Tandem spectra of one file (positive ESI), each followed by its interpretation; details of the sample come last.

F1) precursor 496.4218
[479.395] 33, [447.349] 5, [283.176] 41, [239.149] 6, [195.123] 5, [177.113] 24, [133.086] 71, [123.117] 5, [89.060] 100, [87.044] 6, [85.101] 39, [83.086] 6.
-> Likely formula C26H54O7 ([M+NH4]+, ion C26H58NO7+). This scan alone may not settle the call. RT = 658 s.
Annotated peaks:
- m/z 83.086 C6H11+
- m/z 85.101 C6H13+
- m/z 87.044 C4H7O2+
- m/z 123.117 C9H15+
- m/z 195.123 C8H19O5+
- m/z 239.149 C10H23O6+
- m/z 283.176 C12H27O7+
- m/z 479.395 C26H55O7+
Structure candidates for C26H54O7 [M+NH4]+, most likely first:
- 3,6,9,12,15,18-Hexaoxadotriacontan-1-ol, CCCCCCCCCCCCCCOCCOCCOCCOCCOCCOCCO (28%)
- CCCCCCCCCCCCC(C)OCCOCCOCCOCCOCCOCCO (in silico) (5%)
- not listed (67%)

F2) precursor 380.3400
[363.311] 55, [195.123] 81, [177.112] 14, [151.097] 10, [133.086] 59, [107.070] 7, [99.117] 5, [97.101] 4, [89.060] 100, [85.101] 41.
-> By mass alone: 107.070 C4H11O3+, 99.117 C7H15+, 89.060 C4H9O2+, 85.101 C6H13+. Possible markers: 89.060 (polyethylene glycol unit). RT = 641 s

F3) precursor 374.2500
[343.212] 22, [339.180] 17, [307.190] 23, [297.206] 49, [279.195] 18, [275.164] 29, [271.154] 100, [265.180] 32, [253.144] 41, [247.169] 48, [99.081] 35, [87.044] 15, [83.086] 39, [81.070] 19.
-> By mass alone: 87.044 C4H7O2+, 83.086 C6H11+, 81.070 C6H9+. RT = 588 s

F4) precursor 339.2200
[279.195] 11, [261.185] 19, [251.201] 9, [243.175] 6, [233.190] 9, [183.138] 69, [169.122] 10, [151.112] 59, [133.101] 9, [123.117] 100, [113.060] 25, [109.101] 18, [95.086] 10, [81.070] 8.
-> By mass alone: 133.101 C10H13+, 123.117 C9H15+, 109.101 C8H13+, 95.086 C7H11+, 81.070 C6H9+. Formula candidates: C16H35O5S+ (84% of fragment height). RT = 595 s

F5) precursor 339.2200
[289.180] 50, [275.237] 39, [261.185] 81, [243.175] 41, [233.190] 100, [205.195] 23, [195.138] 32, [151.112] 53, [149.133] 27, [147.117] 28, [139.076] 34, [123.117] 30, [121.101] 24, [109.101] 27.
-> By mass alone: 151.112 C10H15O+, 149.133 C11H17+, 147.117 C11H15+, 123.117 C9H15+, 121.101 C9H13+, 109.101 C8H13+. RT = 616 s

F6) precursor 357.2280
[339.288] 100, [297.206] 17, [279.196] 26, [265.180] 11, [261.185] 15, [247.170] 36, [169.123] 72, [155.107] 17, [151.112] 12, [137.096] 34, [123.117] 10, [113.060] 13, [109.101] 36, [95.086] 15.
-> Likely formula C19H32O6 ([M+H]+, ion C19H33O6+). RT = 583 s.
Annotated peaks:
- m/z 95.086 C7H11+
- m/z 109.101 C8H13+
- m/z 113.060 C6H9O2+
- m/z 123.117 C9H15+
- m/z 137.096 C9H13O+
- m/z 151.112 C10H15O+
- m/z 155.107 C9H15O2+
- m/z 169.123 C10H17O2+
- m/z 247.170 C16H23O2+
- m/z 261.185 C17H25O2+
- m/z 265.180 C16H25O3+
- m/z 279.196 C17H27O3+
- m/z 297.206 C17H29O4+

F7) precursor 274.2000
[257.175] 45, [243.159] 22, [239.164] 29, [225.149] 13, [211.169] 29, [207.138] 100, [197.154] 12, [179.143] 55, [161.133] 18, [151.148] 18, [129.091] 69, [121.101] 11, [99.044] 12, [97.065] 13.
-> Tentative composition C14H28NO4+. RT = 535 s.
Annotated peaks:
- m/z 97.065 C6H9O+
- m/z 99.044 C5H7O2+
- m/z 121.101 C9H13+
- m/z 129.091 C7H13O2+
- m/z 151.148 C11H19+
- m/z 161.133 C12H17+
- m/z 179.143 C12H19O+
- m/z 197.154 C12H21O2+
- m/z 207.138 C13H19O2+
- m/z 211.169 C13H23O2+
- m/z 225.149 C13H21O3+
- m/z 239.164 C14H23O3+
- m/z 243.159 C13H23O4+
- m/z 257.175 C14H25O4+

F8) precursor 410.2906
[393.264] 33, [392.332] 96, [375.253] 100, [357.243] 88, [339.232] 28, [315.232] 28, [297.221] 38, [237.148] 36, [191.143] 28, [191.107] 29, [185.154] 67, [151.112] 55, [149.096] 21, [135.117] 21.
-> Tentative composition C23H40NO5+. RT = 615 s.
Annotated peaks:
- m/z 135.117 C10H15+
- m/z 149.096 C10H13O+
- m/z 151.112 C10H15O+
- m/z 185.154 C11H21O2+
- m/z 191.107 C12H15O2+
- m/z 191.143 C13H19O+
- m/z 237.148 C14H21O3+
- m/z 297.221 C21H29O+
- m/z 315.232 C21H31O2+
- m/z 339.232 C23H31O2+
- m/z 357.243 C23H33O3+
- m/z 375.253 C23H35O4+
- m/z 393.264 C23H37O5+

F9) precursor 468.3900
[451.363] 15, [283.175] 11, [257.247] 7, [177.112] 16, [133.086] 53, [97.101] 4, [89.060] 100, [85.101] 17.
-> Likely formula C24H50O7 ([M+NH4]+, ion C24H54NO7+). Class: Organooxygen compounds. RT = 652 s.
Annotated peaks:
- m/z 85.101 C6H13+
- m/z 97.101 C7H13+
- m/z 257.247 C16H33O2+
- m/z 283.175 C12H27O7+
- m/z 451.363 C24H51O7+
Structure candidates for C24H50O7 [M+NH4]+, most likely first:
- Hexaethylene glycol monododecyl ether, CCCCCCCCCCCCOCCOCCOCCOCCOCCOCCO (38%)
- CCCCCCCCCCC(C)OCCOCCOCCOCCOCCOCCO (in silico) (5%)
- not listed (57%)

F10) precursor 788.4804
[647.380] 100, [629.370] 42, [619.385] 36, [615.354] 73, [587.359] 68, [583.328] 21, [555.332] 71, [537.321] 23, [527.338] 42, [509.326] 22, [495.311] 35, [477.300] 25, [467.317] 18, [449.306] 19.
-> No confident match or formula. RT = 649 s

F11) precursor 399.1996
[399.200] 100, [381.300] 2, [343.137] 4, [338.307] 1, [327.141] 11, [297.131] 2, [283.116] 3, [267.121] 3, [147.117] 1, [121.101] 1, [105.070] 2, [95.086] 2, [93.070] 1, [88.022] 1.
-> Likely formula C18H32O8 ([M+Na]+, ion C18H32NaO8+). RT = 556 s.
Annotated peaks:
- m/z 93.070 C7H9+
- m/z 95.086 C7H11+
- m/z 105.070 C8H9+
- m/z 121.101 C9H13+
- m/z 147.117 C11H15+
- m/z 267.121 C12H20NaO5+
- m/z 283.116 C12H20NaO6+
- m/z 297.131 C13H22NaO6+
- m/z 327.141 C14H24NaO7+
- m/z 343.137 C14H24NaO8+
- m/z 399.200 C18H32NaO8+ (precursor)

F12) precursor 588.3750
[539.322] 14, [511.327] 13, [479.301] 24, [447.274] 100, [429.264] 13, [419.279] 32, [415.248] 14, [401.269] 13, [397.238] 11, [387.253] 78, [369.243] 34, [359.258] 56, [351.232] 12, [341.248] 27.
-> Likely formula C30H50O10 ([M+NH4]+, ion C30H54NO10+). Some main peaks are unassigned, so the spectrum may be mixed. RT = 634 s

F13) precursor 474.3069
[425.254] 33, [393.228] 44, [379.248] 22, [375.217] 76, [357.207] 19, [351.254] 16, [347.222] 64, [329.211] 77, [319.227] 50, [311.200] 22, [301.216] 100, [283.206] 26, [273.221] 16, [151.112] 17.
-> Likely formula C24H40O8 ([M+NH4]+, ion C24H44NO8+). RT = 589 s.
Annotated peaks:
- m/z 151.112 C10H15O+
- m/z 311.200 C21H27O2+
- m/z 329.211 C21H29O3+
- m/z 347.222 C21H31O4+
- m/z 351.254 C21H35O4+
- m/z 357.207 C22H29O4+
- m/z 375.217 C22H31O5+
- m/z 379.248 C22H35O5+
- m/z 393.228 C22H33O6+
- m/z 425.254 C23H37O7+

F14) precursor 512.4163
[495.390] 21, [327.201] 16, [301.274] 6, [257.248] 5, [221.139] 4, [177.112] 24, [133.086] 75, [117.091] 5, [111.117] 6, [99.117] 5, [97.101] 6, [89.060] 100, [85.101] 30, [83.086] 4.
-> [M+NH4]+ of C26H54O8; probably Dodecylheptaglycol, CCCCCCCCCCCCOCCOCCOCCOCCOCCOCCOCCO or a near isomer. Class: Organooxygen compounds. RT = 637 s.
Annotated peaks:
- m/z 83.086 C6H11+
- m/z 85.101 C6H13+
- m/z 89.060 C4H9O2+
- m/z 97.101 C7H13+
- m/z 99.117 C7H15+
- m/z 111.117 C8H15+
- m/z 117.091 C6H13O2+
- m/z 133.086 C6H13O3+
- m/z 177.112 C8H17O4+
- m/z 221.139 C10H21O5+
- m/z 257.248 C16H33O2+
- m/z 327.201 C14H31O8+
- m/z 495.390 C26H55O8+
Structure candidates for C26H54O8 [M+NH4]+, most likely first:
- Dodecylheptaglycol, CCCCCCCCCCCCOCCOCCOCCOCCOCCOCCOCCO (70%)
- not listed (30%)

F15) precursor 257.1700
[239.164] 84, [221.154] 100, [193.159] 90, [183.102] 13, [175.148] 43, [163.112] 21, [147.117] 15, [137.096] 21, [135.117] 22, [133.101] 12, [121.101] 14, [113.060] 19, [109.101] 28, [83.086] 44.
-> By mass alone: 135.117 C10H15+, 121.101 C9H13+, 109.101 C8H13+, 83.086 C6H11+. RT = 521 s

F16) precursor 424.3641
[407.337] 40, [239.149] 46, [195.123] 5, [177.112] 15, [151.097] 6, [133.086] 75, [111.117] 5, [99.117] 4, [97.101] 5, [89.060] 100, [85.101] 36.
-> [M+NH4]+ of C22H46O6; probably Laureth-5, CCCCCCCCCCCCOCCOCCOCCOCCOCCO or a near isomer. Class: Organooxygen compounds. RT = 637 s.
Annotated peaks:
- m/z 85.101 C6H13+
- m/z 97.101 C7H13+
- m/z 99.117 C7H15+
- m/z 111.117 C8H15+
- m/z 151.097 C6H15O4+
- m/z 195.123 C8H19O5+
- m/z 239.149 C10H23O6+
- m/z 407.337 C22H47O6+
Structure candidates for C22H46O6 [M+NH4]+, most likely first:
- Laureth-5, CCCCCCCCCCCCOCCOCCOCCOCCOCCO (82%)
- not listed (18%)

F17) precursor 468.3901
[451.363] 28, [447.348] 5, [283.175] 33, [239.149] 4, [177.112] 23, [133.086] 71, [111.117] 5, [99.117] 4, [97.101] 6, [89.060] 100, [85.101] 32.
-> Likely formula C24H50O7 ([M+NH4]+, ion C24H54NO7+). Class: Organooxygen compounds. RT = 635 s.
Annotated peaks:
- m/z 85.101 C6H13+
- m/z 97.101 C7H13+
- m/z 99.117 C7H15+
- m/z 111.117 C8H15+
- m/z 239.149 C10H23O6+
- m/z 283.175 C12H27O7+
- m/z 451.363 C24H51O7+
Structure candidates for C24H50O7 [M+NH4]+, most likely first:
- Hexaethylene glycol monododecyl ether, CCCCCCCCCCCCOCCOCCOCCOCCOCCOCCO (38%)
- CCCCCCCCCCC(C)OCCOCCOCCOCCOCCOCCO (in silico) (5%)
- not listed (57%)

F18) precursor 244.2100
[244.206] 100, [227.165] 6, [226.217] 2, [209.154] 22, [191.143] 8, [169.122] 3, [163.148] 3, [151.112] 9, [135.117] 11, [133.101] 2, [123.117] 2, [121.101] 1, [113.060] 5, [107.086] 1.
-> No confident match or formula. RT = 480 s

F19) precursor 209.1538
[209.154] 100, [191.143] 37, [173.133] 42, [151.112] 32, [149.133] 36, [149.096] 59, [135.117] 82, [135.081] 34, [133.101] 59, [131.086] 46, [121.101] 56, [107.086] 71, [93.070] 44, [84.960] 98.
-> The ion is C13H21O2+. RT = 491 s.
Annotated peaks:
- m/z 93.070 C7H9+
- m/z 107.086 C8H11+
- m/z 121.101 C9H13+
- m/z 131.086 C10H11+
- m/z 133.101 C10H13+
- m/z 135.081 C9H11O+
- m/z 135.117 C10H15+
- m/z 149.096 C10H13O+
- m/z 149.133 C11H17+
- m/z 151.112 C10H15O+
- m/z 173.133 C13H17+
- m/z 191.143 C13H19O+
- m/z 209.154 C13H21O2+ (precursor)

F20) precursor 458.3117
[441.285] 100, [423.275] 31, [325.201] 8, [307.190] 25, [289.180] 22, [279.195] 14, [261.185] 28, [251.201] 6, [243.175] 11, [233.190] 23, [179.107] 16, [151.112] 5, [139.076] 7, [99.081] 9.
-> Tentative composition C24H44NO7+. RT = 608 s.
Annotated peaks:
- m/z 99.081 C6H11O+
- m/z 139.076 C8H11O2+
- m/z 151.112 C10H15O+
- m/z 179.107 C11H15O2+
- m/z 233.190 C16H25O+
- m/z 243.175 C17H23O+
- m/z 251.201 C16H27O2+
- m/z 279.195 C17H27O3+
- m/z 325.201 C18H29O5+
- m/z 423.275 C24H39O6+
- m/z 441.285 C24H41O7+

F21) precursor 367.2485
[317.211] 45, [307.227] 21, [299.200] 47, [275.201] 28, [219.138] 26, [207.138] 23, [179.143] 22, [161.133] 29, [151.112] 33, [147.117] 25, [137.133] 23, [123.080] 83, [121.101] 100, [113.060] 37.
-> Likely formula C21H34O5 ([M+H]+, ion C21H35O5+). RT = 590 s.
Annotated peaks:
- m/z 113.060 C6H9O2+
- m/z 121.101 C9H13+
- m/z 123.080 C8H11O+
- m/z 137.133 C10H17+
- m/z 147.117 C11H15+
- m/z 151.112 C10H15O+
- m/z 161.133 C12H17+
- m/z 179.143 C12H19O+
- m/z 207.138 C13H19O2+
- m/z 219.138 C14H19O2+
- m/z 275.201 C18H27O2+
- m/z 299.200 C20H27O2+
- m/z 307.227 C19H31O3+
- m/z 317.211 C20H29O3+

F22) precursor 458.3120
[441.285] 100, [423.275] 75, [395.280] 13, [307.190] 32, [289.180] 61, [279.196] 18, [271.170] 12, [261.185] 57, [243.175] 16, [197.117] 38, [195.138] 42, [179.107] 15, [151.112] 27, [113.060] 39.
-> Tentative composition C24H44NO7+. RT = 584 s.
Annotated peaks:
- m/z 113.060 C6H9O2+
- m/z 151.112 C10H15O+
- m/z 179.107 C11H15O2+
- m/z 195.138 C12H19O2+
- m/z 197.117 C11H17O3+
- m/z 243.175 C17H23O+
- m/z 279.196 C17H27O3+
- m/z 395.280 C23H39O5+
- m/z 423.275 C24H39O6+
- m/z 441.285 C24H41O7+

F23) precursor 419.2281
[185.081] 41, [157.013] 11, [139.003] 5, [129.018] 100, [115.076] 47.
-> Tentatively CCCCOC(=O)COC(=O)CC(O)(CC(=O)OCCCC)C(=O)OCCCC or a related isomer (C20H34O9, [M+H]+). Class: Carboxylic acids and derivatives. RT = 593 s.
Annotated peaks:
- m/z 115.076 C6H11O2+
- m/z 129.018 C5H5O4+
- m/z 157.013 C6H5O5+
- m/z 185.081 C9H13O4+

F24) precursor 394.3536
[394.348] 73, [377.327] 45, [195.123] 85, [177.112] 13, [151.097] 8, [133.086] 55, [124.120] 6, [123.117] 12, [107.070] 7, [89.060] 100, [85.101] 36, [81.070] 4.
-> Mass differences fit NH3 to 377.327. By mass alone: 133.086 C6H13O3+, 123.117 C9H15+, 107.070 C4H11O3+, 89.060 C4H9O2+, 85.101 C6H13+. Possible markers: 133.086 (polyethylene glycol unit), 89.060 (polyethylene glycol unit). RT = 656 s

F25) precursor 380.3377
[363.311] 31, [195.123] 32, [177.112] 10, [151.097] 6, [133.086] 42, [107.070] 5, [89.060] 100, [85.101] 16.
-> [M+NH4]+ of C20H42O5; probably 3,6,9,12-Tetraoxatetracosan-1-ol, CCCCCCCCCCCCOCCOCCOCCOCCO or a near isomer. RT = 654 s.
Annotated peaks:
- m/z 85.101 C6H13+
- m/z 107.070 C4H11O3+
- m/z 151.097 C6H15O4+
- m/z 195.123 C8H19O5+
- m/z 363.311 C20H43O5+
Structure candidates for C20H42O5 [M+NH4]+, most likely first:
- 3,6,9,12-Tetraoxatetracosan-1-ol, CCCCCCCCCCCCOCCOCCOCCOCCO (83%)
- 2-[2-[2-[2-(3-methylundecoxy)ethoxy]ethoxy]ethoxy]ethanol, CCCCCCCCC(C)CCOCCOCCOCCOCCO (6%)
- not listed (11%)

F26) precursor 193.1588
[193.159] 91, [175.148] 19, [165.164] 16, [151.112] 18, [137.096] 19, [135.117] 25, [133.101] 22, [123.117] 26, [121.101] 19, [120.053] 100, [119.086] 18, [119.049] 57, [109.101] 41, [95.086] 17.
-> The ion is C13H21O+. RT = 499 s.
Annotated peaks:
- m/z 95.086 C7H11+
- m/z 109.101 C8H13+
- m/z 119.086 C9H11+
- m/z 121.101 C9H13+
- m/z 123.117 C9H15+
- m/z 133.101 C10H13+
- m/z 135.117 C10H15+
- m/z 137.096 C9H13O+
- m/z 151.112 C10H15O+
- m/z 165.164 C12H21+
- m/z 175.148 C13H19+
- m/z 193.159 C13H21O+ (precursor)

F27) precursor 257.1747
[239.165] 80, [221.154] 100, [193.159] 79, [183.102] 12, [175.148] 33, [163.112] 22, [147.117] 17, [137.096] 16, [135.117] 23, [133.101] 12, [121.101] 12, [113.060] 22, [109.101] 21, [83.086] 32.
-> Likely formula C14H24O4 ([M+H]+, ion C14H25O4+). Class: Fatty Acyls. RT = 512 s.
Annotated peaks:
- m/z 83.086 C6H11+
- m/z 109.101 C8H13+
- m/z 113.060 C6H9O2+
- m/z 121.101 C9H13+
- m/z 133.101 C10H13+
- m/z 135.117 C10H15+
- m/z 137.096 C9H13O+
- m/z 147.117 C11H15+
- m/z 163.112 C11H15O+
- m/z 175.148 C13H19+
- m/z 183.102 C10H15O3+
- m/z 193.159 C13H21O+
- m/z 221.154 C14H21O2+
- m/z 239.165 C14H23O3+

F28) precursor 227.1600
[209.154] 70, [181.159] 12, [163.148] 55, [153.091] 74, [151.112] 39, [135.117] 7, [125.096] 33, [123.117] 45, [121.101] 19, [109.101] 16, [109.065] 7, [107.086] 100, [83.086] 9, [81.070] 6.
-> Unknown. RT = 510 s

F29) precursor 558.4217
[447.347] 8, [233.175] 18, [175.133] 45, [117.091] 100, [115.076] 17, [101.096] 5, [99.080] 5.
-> [M+NH4]+ of C27H56O10; best candidate, uncertain: PPG (9), CC(O)COC(C)COC(C)COC(C)COC(C)COC(C)COC(C)COC(C)COC(C)CO. Class: Organooxygen compounds. RT = 511 s.
Annotated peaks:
- m/z 99.080 C6H11O+
- m/z 101.096 C6H13O+
- m/z 115.076 C6H11O2+
- m/z 117.091 C6H13O2+
- m/z 175.133 C9H19O3+
- m/z 233.175 C12H25O4+
Structure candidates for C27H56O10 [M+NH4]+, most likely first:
- PPG (9), CC(O)COC(C)COC(C)COC(C)COC(C)COC(C)COC(C)COC(C)COC(C)CO (67%)
- not listed (33%)

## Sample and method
Source given for the study: environmental samples
Instrument: Q Exactive
Setting: coral reef, Moorea
Material: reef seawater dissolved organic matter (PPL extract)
Extract: solid-phase extraction (PPL)
Title: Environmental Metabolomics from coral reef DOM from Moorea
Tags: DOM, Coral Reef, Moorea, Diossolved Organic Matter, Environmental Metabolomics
